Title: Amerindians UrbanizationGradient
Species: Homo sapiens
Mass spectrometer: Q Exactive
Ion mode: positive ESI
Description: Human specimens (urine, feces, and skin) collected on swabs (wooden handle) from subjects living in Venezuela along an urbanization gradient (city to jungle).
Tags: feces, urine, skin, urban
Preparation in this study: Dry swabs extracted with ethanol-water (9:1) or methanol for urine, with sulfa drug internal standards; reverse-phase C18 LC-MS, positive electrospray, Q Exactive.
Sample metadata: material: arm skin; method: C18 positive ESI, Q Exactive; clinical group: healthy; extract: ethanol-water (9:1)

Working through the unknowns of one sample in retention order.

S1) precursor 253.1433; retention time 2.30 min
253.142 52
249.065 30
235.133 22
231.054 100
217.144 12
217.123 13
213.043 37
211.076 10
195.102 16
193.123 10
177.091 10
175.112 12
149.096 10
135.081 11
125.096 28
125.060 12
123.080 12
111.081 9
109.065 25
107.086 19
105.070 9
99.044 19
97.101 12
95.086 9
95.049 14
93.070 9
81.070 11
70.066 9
Neutral losses: H2O to 235.133, 2 H2O to 217.123, C6H10O4 to 107.086. Small ions: 149.096 C10H13O+, 125.060 C7H9O2+, 111.081 C7H11O+, 109.065 C7H9O+, 107.086 C8H11+, 105.070 C8H9+, 99.044 C5H7O2+, 97.101 C7H13+, 95.086 C7H11+, 95.049 C6H7O+, 93.070 C7H9+, 81.070 C6H9+, 70.066 C4H8N+. Formula: undetermined. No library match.

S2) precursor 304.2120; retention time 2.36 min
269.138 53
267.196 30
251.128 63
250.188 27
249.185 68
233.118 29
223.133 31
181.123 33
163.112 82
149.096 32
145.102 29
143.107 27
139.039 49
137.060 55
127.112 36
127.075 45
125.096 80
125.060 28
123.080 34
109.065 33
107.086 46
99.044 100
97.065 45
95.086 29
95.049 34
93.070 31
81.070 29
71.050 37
Ion formula C15H30NO5+; adduct and structure open. Class: Fatty Acyls. This scan alone may not settle the call.
Assigned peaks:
  71.050 C4H7O+
  81.070 C6H9+
  93.070 C7H9+
  95.049 C6H7O+
  95.086 C7H11+
  97.065 C6H9O+
  99.044 C5H7O2+
  107.086 C8H11+
  109.065 C7H9O+
  125.060 C7H9O2+
  127.075 C7H11O2+
  127.112 C8H15O+
  137.060 C8H9O2+
  139.039 C7H7O3+
  143.107 C8H15O2+
  145.102 C11H13+
  149.096 C10H13O+
  163.112 C11H15O+
  223.133 C13H19O3+ (loss of C2H11NO2)

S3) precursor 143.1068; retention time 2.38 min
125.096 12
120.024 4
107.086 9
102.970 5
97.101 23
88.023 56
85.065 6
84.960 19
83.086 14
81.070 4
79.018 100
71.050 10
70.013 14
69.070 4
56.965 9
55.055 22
Likely formula C8H14O2 ([M+H]+, ion C8H15O2+). Much of the strong signal is not assigned to this ion.

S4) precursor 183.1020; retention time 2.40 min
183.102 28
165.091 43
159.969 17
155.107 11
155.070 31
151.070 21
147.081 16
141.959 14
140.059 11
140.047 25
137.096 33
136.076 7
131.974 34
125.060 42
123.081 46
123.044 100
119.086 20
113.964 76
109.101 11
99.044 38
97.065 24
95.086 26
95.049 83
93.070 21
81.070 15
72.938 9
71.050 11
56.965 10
Likely formula C10H14O3 ([M+H]+, ion C10H15O3+).
Assigned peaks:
  71.050 C4H7O+
  81.070 C6H9+
  93.070 C7H9+ (loss of C3H6O3)
  95.049 C6H7O+ (loss of C4H8O2)
  95.086 C7H11+ (loss of C3H4O3)
  97.065 C6H9O+ (loss of C4H6O2)
  99.044 C5H7O2+ (loss of C5H8O)
  109.101 C8H13+ (loss of C2H2O3)
  119.086 C9H11+ (loss of CH2O2 + H2O)
  123.044 C7H7O2+ (loss of C3H8O)
  125.060 C7H9O2+ (loss of C3H6O)
  137.096 C9H13O+ (loss of CH2O2)
  140.047 C7H8O3+•
  147.081 C10H11O+ (loss of 2 H2O)
  155.070 C8H11O3+ (loss of C2H4)
  155.107 C9H15O2+ (loss of CO)
  165.091 C10H13O2+ (loss of H2O)
  183.102 C10H15O3+ precursor

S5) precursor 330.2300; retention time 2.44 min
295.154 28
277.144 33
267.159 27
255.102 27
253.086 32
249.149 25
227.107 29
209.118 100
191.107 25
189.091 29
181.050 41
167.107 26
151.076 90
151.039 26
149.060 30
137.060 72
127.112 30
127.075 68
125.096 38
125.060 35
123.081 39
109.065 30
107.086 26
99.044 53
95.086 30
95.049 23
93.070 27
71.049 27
Small ions: 127.112 C8H15O+, 127.075 C7H11O2+, 125.060 C7H9O2+, 109.065 C7H9O+, 107.086 C8H11+, 99.044 C5H7O2+, 95.086 C7H11+, 95.049 C6H7O+, 93.070 C7H9+, 71.049 C4H7O+. Formula: undetermined. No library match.

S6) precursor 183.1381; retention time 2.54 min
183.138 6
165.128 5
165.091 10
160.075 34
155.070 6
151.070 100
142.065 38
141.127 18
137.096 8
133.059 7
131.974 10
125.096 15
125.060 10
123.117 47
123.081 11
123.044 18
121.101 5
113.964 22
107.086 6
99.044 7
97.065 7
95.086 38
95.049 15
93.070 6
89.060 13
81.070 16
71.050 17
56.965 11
Likely formula C11H18O2 ([M+H]+, ion C11H19O2+). Much of the strong signal is not assigned to this ion.

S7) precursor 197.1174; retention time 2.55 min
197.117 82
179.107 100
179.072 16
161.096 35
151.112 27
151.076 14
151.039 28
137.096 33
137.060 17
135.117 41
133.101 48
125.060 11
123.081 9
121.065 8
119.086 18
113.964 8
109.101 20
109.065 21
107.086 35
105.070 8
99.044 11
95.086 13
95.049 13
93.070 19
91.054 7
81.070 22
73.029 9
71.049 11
Likely Loliolide, CC1(C)CC(O)CC2(C)OC(=O)C=C12 (C11H16O3, [M+H]+).
Candidates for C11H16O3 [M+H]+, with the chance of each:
  Loliolide, CC1(C)CC(O)CC2(C)OC(=O)C=C12, p=81%
  something else, p=19%
Assigned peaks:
  71.049 C4H7O+
  73.029 C3H5O2+
  81.070 C6H9+
  91.054 C7H7+
  93.070 C7H9+
  95.049 C6H7O+
  95.086 C7H11+
  99.044 C5H7O2+ (loss of C6H10O)
  105.070 C8H9+ (loss of C3H8O3)
  107.086 C8H11+ (loss of C3H6O3)
  109.065 C7H9O+ (loss of C4H8O2)
  109.101 C8H13+ (loss of C3H4O3)
  119.086 C9H11+ (loss of C2H6O3)
  121.065 C8H9O+ (loss of C3H8O2)
  125.060 C7H9O2+ (loss of C4H8O)
  135.117 C10H15+ (loss of CH2O3)
  137.060 C8H9O2+ (loss of C3H8O)
  137.096 C9H13O+ (loss of C2H4O2)
  151.076 C9H11O2+ (loss of C2H6O)
  151.112 C10H15O+ (loss of CH2O2)
  161.096 C11H13O+ (loss of 2 H2O)
  179.107 C11H15O2+ (loss of H2O)
  197.117 C11H17O3+ precursor

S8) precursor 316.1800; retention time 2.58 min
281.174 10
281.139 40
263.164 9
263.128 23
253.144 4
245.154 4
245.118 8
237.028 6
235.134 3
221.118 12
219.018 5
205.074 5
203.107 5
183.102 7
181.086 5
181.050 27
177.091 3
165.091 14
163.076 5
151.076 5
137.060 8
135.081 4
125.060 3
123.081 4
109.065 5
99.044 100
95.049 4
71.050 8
Small ions: 99.044 C5H7O2+, 71.050 C4H7O+. Formula: undetermined. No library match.

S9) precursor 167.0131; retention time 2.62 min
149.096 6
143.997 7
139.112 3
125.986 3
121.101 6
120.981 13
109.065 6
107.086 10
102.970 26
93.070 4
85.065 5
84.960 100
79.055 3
Likely inorganic or metal-containing ion.

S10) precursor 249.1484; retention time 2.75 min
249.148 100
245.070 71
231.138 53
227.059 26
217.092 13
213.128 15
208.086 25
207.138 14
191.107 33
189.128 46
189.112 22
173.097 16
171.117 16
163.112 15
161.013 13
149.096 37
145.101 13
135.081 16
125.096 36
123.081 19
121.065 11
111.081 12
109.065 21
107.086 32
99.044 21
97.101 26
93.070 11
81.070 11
Ion formula C15H21O3+; adduct and structure open.
Assigned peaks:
  81.070 C6H9+
  93.070 C7H9+
  97.101 C7H13+
  99.044 C5H7O2+
  107.086 C8H11+
  109.065 C7H9O+
  111.081 C7H11O+
  121.065 C8H9O+
  145.101 C11H13+
  149.096 C10H13O+
  163.112 C11H15O+ (loss of C4H6O2)
  171.117 C13H15+ (loss of C2H6O3)
  173.097 C12H13O+ (loss of C3H8O2)
  189.128 C13H17O+ (loss of C2H4O2)
  191.107 C12H15O2+ (loss of C3H6O)
  207.138 C13H19O2+ (loss of C2H2O)
  213.128 C15H17O+ (loss of 2 H2O)
  231.138 C15H19O2+ (loss of H2O)
  249.148 C15H21O3+ precursor

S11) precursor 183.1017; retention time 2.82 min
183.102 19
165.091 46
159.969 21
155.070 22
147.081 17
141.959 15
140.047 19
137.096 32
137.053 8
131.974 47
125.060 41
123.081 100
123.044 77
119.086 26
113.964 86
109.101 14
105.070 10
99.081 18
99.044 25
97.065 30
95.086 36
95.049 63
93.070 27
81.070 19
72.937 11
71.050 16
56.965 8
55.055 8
Likely formula C10H14O3 ([M+H]+, ion C10H15O3+).
Assigned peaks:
  55.055 C4H7+
  71.050 C4H7O+
  81.070 C6H9+
  93.070 C7H9+ (loss of C3H6O3)
  95.049 C6H7O+ (loss of C4H8O2)
  95.086 C7H11+ (loss of C3H4O3)
  97.065 C6H9O+ (loss of C4H6O2)
  99.044 C5H7O2+ (loss of C5H8O)
  99.081 C6H11O+ (loss of C4H4O2)
  105.070 C8H9+ (loss of C2H6O3)
  109.101 C8H13+ (loss of C2H2O3)
  119.086 C9H11+ (loss of CH2O2 + H2O)
  123.044 C7H7O2+ (loss of C3H8O)
  125.060 C7H9O2+ (loss of C3H6O)
  137.096 C9H13O+ (loss of CH2O2)
  140.047 C7H8O3+•
  147.081 C10H11O+ (loss of 2 H2O)
  155.070 C8H11O3+ (loss of C2H4)
  165.091 C10H13O2+ (loss of H2O)
  183.102 C10H15O3+ precursor

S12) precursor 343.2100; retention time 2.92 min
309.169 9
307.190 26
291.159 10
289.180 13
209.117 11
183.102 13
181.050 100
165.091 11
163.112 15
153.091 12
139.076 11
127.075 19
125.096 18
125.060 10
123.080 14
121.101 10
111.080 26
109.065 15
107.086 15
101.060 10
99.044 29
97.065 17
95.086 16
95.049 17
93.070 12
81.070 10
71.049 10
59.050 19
Likely formula C18H30O6 ([M+H]+, ion C18H31O6+).
Assigned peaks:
  59.050 C3H7O+
  71.049 C4H7O+
  81.070 C6H9+
  93.070 C7H9+
  95.049 C6H7O+
  95.086 C7H11+
  97.065 C6H9O+
  99.044 C5H7O2+
  101.060 C5H9O2+
  107.086 C8H11+
  109.065 C7H9O+
  111.080 C7H11O+
  125.060 C7H9O2+
  127.075 C7H11O2+
  139.076 C8H11O2+
  153.091 C9H13O2+
  163.112 C11H15O+
  165.091 C10H13O2+
  181.050 C9H9O4+
  183.102 C10H15O3+
  209.117 C12H17O3+
  289.180 C18H25O3+ (loss of 3 H2O)
  291.159 C17H23O4+ (loss of CH8O2)
  307.190 C18H27O4+ (loss of 2 H2O)
  309.169 C17H25O5+ (loss of CH6O)

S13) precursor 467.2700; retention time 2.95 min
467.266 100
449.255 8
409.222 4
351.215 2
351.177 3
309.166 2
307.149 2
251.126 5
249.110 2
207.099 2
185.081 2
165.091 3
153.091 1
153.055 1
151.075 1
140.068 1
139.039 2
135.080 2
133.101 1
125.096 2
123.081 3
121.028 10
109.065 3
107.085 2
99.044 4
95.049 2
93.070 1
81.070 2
Small ions: 153.055 C8H9O3+, 139.039 C7H7O3+, 109.065 C7H9O+, 107.085 C8H11+, 99.044 C5H7O2+, 95.049 C6H7O+, 93.070 C7H9+, 81.070 C6H9+. Formula: undetermined. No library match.

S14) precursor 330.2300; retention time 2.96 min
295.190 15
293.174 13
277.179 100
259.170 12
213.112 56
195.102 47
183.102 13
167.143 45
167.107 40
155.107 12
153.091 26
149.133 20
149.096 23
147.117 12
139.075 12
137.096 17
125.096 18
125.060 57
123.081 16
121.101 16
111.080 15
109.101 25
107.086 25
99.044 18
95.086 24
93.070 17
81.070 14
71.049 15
Small ions: 167.143 C11H19O+, 149.133 C11H17+, 137.096 C9H13O+, 125.060 C7H9O2+, 109.101 C8H13+, 107.086 C8H11+, 99.044 C5H7O2+, 95.086 C7H11+, 93.070 C7H9+, 81.070 C6H9+, 71.049 C4H7O+. Formula: undetermined. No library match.

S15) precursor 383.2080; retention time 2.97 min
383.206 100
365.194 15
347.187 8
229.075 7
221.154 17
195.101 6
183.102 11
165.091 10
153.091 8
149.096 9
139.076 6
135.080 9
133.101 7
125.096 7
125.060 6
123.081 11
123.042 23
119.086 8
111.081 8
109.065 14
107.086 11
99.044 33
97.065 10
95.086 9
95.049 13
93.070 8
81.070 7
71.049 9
Ion formula probably C20H31O7+. This scan alone may not settle the call.
Assigned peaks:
  71.049 C4H7O+
  81.070 C6H9+
  93.070 C7H9+
  95.049 C6H7O+
  95.086 C7H11+
  97.065 C6H9O+
  99.044 C5H7O2+
  107.086 C8H11+
  109.065 C7H9O+
  111.081 C7H11O+
  119.086 C9H11+
  125.060 C7H9O2+
  139.076 C8H11O2+
  149.096 C10H13O+
  153.091 C9H13O2+
  165.091 C10H13O2+
  183.102 C10H15O3+
  195.101 C11H15O3+
  221.154 C14H21O2+
  347.187 C20H27O5+ (loss of 2 H2O)
  383.206 C20H31O7+ precursor

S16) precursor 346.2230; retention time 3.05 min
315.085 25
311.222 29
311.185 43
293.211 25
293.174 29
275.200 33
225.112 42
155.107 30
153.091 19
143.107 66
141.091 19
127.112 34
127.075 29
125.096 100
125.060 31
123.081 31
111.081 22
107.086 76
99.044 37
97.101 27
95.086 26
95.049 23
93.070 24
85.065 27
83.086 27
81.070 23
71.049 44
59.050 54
Likely formula C17H28O6 ([M+NH4]+, ion C17H32NO6+).
Assigned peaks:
  59.050 C3H7O+
  71.049 C4H7O+
  81.070 C6H9+
  83.086 C6H11+
  85.065 C5H9O+
  93.070 C7H9+
  95.049 C6H7O+
  95.086 C7H11+
  97.101 C7H13+
  99.044 C5H7O2+
  107.086 C8H11+
  111.081 C7H11O+
  125.060 C7H9O2+
  127.075 C7H11O2+
  127.112 C8H15O+
  141.091 C8H13O2+
  143.107 C8H15O2+
  153.091 C9H13O2+
  155.107 C9H15O2+
  293.174 C17H25O4+ (loss of 2 H2O + NH3)
  311.185 C17H27O5+ (loss of H2O + NH3)

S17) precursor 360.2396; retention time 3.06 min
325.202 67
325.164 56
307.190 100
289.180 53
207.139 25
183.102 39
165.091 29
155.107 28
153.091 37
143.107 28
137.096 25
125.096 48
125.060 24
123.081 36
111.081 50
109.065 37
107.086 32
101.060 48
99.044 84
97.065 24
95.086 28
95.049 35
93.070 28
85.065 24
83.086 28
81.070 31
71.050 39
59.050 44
Likely formula C18H30O6 ([M+NH4]+, ion C18H34NO6+).
Assigned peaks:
  59.050 C3H7O+
  71.050 C4H7O+
  81.070 C6H9+
  83.086 C6H11+
  85.065 C5H9O+
  93.070 C7H9+
  95.049 C6H7O+
  95.086 C7H11+
  97.065 C6H9O+
  99.044 C5H7O2+
  101.060 C5H9O2+
  107.086 C8H11+
  109.065 C7H9O+
  111.081 C7H11O+
  125.060 C7H9O2+
  137.096 C9H13O+
  143.107 C8H15O2+
  153.091 C9H13O2+
  155.107 C9H15O2+
  165.091 C10H13O2+
  183.102 C10H15O3+
  289.180 C18H25O3+ (loss of H9NO3)
  307.190 C18H27O4+ (loss of 2 H2O + NH3)
  325.202 C18H29O5+ (loss of H2O + NH3)

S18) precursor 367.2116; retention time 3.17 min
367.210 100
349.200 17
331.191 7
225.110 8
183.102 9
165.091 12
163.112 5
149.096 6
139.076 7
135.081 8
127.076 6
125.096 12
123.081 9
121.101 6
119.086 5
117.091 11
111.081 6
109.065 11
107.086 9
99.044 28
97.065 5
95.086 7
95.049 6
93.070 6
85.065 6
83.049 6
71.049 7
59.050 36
Ion formula C20H31O6+; adduct and structure open. This scan alone may not settle the call.
Assigned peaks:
  59.050 C3H7O+
  71.049 C4H7O+
  83.049 C5H7O+
  85.065 C5H9O+
  93.070 C7H9+
  95.049 C6H7O+
  95.086 C7H11+
  97.065 C6H9O+
  99.044 C5H7O2+
  107.086 C8H11+
  109.065 C7H9O+
  111.081 C7H11O+
  117.091 C6H13O2+
  119.086 C9H11+
  127.076 C7H11O2+
  139.076 C8H11O2+
  149.096 C10H13O+
  163.112 C11H15O+
  165.091 C10H13O2+
  183.102 C10H15O3+
  331.191 C20H27O4+ (loss of 2 H2O)
  349.200 C20H29O5+ (loss of H2O)
  367.210 C20H31O6+ precursor

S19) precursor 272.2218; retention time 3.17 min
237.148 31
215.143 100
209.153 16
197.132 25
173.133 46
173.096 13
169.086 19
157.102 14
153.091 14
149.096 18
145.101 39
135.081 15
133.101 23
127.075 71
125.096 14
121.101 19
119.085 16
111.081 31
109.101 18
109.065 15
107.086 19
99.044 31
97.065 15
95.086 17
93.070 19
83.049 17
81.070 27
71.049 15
Likely formula C15H26O3 ([M+NH4]+, ion C15H30NO3+).
Assigned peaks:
  71.049 C4H7O+
  81.070 C6H9+
  83.049 C5H7O+
  93.070 C7H9+
  95.086 C7H11+
  97.065 C6H9O+
  99.044 C5H7O2+
  107.086 C8H11+
  109.065 C7H9O+
  109.101 C8H13+
  111.081 C7H11O+
  119.085 C9H11+
  127.075 C7H11O2+
  145.101 C11H13+
  149.096 C10H13O+
  173.133 C13H17+ (loss of C2H13NO3)
  209.153 C13H21O2+ (loss of C2H9NO)
